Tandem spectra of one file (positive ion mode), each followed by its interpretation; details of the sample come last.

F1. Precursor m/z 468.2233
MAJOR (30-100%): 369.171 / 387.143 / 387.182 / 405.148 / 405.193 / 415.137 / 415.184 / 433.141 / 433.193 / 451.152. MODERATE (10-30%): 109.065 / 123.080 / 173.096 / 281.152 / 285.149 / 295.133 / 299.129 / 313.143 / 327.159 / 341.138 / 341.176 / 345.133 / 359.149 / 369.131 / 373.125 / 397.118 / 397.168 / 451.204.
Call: Ion formula probably C23H34NO9+. The call may need more than this one scan. It comes off at 5.4 min.

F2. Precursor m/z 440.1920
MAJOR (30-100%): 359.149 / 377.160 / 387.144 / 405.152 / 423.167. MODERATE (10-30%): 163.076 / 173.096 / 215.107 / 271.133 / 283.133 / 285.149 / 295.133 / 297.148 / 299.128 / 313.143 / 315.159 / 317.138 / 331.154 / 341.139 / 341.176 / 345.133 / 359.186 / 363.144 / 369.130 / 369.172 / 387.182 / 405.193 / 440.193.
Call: Likely formula C21H26O9 ([M+NH4]+, ion C21H30NO9+). Confidence 0.96. It comes off at 5.4 min.
Annotated peaks: 163.076: C10H11O2+; 173.096: C12H13O+; 215.107: C14H15O2+; 271.133: C17H19O3+ (loss of C4H11NO6); 283.133: C18H19O3+ (loss of C3H11NO6); 285.149: C18H21O3+ (loss of C3H9NO6); 295.133: C19H19O3+ (loss of C2H11NO6); 297.148: C19H21O3+ (loss of C2H9NO6); 299.128: C18H19O4+ (loss of C3H11NO5); 313.143: C19H21O4+ (loss of C2H9NO5); 315.159: C19H23O4+ (loss of C2H7NO5); 317.138: C18H21O5+ (loss of C3H9NO4); 331.154: C19H23O5+ (loss of C2H7NO4); 341.139: C20H21O5+ (loss of CH9NO4); 345.133: C19H21O6+ (loss of C2H9NO3); 359.149: C20H23O6+ (loss of CH7NO3); 363.144: C19H23O7+ (loss of C2H7NO2); 377.160: C20H25O7+ (loss of CH5NO2); 387.144: C21H23O7+ (loss of 2 H2O + NH3); 423.167: C21H27O9+ (loss of NH3); 440.193: C21H30NO9+ precursor

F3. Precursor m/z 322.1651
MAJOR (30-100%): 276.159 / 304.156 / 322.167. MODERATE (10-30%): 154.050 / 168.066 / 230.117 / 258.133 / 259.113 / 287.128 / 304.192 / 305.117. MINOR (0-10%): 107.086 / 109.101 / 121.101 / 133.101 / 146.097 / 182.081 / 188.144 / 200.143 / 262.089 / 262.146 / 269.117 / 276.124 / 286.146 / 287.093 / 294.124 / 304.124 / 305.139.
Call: Likely formula C17H23NO5 ([M+H]+, ion C17H24NO5+). Confidence 0.83. It comes off at 5.5 min.
Annotated peaks: 107.086: C8H11+; 109.101: C8H13+; 133.101: C10H13+ (loss of C7H11NO5); 146.097: C10H12N+ (loss of C7H12O5); 154.050: C7H8NO3+ (loss of C10H16O2); 168.066: C8H10NO3+ (loss of C9H14O2); 182.081: C9H12NO3+ (loss of C8H12O2); 188.144: C13H18N+ (loss of C4H6O5); 200.143: C14H18N+ (loss of C3H6O5); 258.133: C12H20NO5+ (loss of C5H4); 269.117: C17H17O3+ (loss of 2 H2O + NH3); 276.159: C16H22NO3+ (loss of CH2O2); 287.128: C17H19O4+ (loss of H2O + NH3); 305.139: C17H21O5+ (loss of NH3); 322.167: C17H24NO5+ precursor

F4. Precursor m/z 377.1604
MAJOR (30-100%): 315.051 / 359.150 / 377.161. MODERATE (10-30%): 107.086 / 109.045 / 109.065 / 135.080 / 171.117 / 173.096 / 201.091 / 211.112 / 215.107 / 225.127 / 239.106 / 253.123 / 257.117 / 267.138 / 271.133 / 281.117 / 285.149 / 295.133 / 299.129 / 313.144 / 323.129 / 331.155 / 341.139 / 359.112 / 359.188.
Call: Ion formula C20H25O7+; adduct and structure open. Confidence 1.00. It comes off at 5.5 min.
Annotated peaks: 107.086: C8H11+; 109.065: C7H9O+; 135.080: C9H11O+; 171.117: C13H15+; 173.096: C12H13O+; 201.091: C13H13O2+ (loss of C7H12O5); 211.112: C15H15O+ (loss of C5H10O6); 215.107: C14H15O2+ (loss of C6H10O5); 225.127: C16H17O+ (loss of C4H8O6); 239.106: C16H15O2+ (loss of C4H10O5); 253.123: C17H17O2+ (loss of C3H8O5); 257.117: C16H17O3+ (loss of C4H8O4); 267.138: C18H19O2+ (loss of C2H6O5); 271.133: C17H19O3+ (loss of C3H6O4); 281.117: C18H17O3+ (loss of C2H8O4); 285.149: C18H21O3+ (loss of C2H4O4); 295.133: C19H19O3+ (loss of CH6O4); 299.129: C18H19O4+ (loss of C2H6O3); 313.144: C19H21O4+ (loss of CH2O2 + H2O); 323.129: C20H19O4+ (loss of 3 H2O); 331.155: C19H23O5+ (loss of CH2O2); 341.139: C20H21O5+ (loss of 2 H2O); 359.150: C20H23O6+ (loss of H2O); 377.161: C20H25O7+ precursor

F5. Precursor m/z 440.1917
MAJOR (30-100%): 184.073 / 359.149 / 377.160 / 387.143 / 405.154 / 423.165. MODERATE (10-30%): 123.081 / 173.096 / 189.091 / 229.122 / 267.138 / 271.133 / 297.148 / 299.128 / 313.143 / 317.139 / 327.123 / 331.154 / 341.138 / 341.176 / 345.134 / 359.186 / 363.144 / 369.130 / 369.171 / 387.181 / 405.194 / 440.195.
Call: Losses from the precursor: NH3 to 423.165, H2O + NH3 to 405.154. Ranked ion formulas (unconfirmed): C21H30NO9+ (score 0.87, explains 83%). Top candidate: [M+NH4]+ of C21H26O9. Assuming C21H30NO9+: fragment formulas: 423.165 C21H27O9+, 405.154 C21H25O8+, 387.143 C21H23O7+, 377.160 C20H25O7+, 363.144 C19H23O7+, 359.149 C20H23O6+, 345.134 C19H21O6+, 341.138 C20H21O5+, 331.154 C19H23O5+, 327.123 C19H19O5+, 317.139 C18H21O5+, 313.143 C19H21O4+, 299.128 C18H19O4+, 297.148 C19H21O3+, 271.133 C17H19O3+, 267.138 C18H19O2+, 229.122 C15H17O2+, 189.091 C12H13O2+, 173.096 C12H13O+. It comes off at 5.5 min.

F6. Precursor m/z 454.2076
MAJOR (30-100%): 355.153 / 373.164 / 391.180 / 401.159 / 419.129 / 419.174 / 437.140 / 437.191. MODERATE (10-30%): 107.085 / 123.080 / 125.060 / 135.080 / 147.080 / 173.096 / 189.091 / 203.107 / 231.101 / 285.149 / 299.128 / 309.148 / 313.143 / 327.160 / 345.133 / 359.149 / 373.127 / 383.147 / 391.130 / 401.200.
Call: Likely formula C22H28O9 ([M+NH4]+, ion C22H32NO9+). Confidence 0.92. It comes off at 5.5 min.
Annotated peaks: 107.085: C8H11+; 125.060: C7H9O2+; 135.080: C9H11O+; 147.080: C10H11O+; 173.096: C12H13O+; 189.091: C12H13O2+; 203.107: C13H15O2+; 231.101: C14H15O3+; 285.149: C18H21O3+ (loss of C4H11NO6); 309.148: C20H21O3+ (loss of C2H11NO6); 313.143: C19H21O4+ (loss of C3H11NO5); 327.160: C20H23O4+ (loss of C2H9NO5); 345.133: C19H21O6+ (loss of C3H11NO3); 355.153: C21H23O5+ (loss of CH9NO4); 359.149: C20H23O6+ (loss of C2H9NO3); 373.164: C21H25O6+ (loss of CH7NO3); 383.147: C22H23O6+ (loss of H9NO3); 401.159: C22H25O7+ (loss of 2 H2O + NH3)

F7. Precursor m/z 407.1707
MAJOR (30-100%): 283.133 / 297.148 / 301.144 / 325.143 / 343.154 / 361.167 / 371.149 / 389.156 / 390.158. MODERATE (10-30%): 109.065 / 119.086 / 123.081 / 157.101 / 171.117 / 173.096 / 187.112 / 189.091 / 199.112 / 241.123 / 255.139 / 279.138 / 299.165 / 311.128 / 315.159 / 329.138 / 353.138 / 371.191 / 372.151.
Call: Losses from the precursor: 2 H2O to 371.149, 3 H2O to 353.138, CH2O2 + H2O to 343.154. Small ions: 171.117 C13H15+, 157.101 C12H13+, 119.086 C9H11+, 109.065 C7H9O+. It comes off at 5.5 min.

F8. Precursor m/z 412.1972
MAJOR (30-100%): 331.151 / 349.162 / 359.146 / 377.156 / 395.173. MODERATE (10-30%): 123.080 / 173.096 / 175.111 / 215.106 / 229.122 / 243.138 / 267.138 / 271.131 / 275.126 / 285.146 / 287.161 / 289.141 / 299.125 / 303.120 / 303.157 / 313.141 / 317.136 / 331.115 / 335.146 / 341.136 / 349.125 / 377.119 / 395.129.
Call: Ion formula C20H30NO8+; adduct and structure open. A better scan would help confirm this. It comes off at 5.6 min.

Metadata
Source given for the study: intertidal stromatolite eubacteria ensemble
Instrument: Q Exactive
Sample metadata: material: pool water (dissolved organic matter); setting: stromatolite barrage pool; method: C18 reverse phase, positive ESI, Q Exactive; site: S4
Title: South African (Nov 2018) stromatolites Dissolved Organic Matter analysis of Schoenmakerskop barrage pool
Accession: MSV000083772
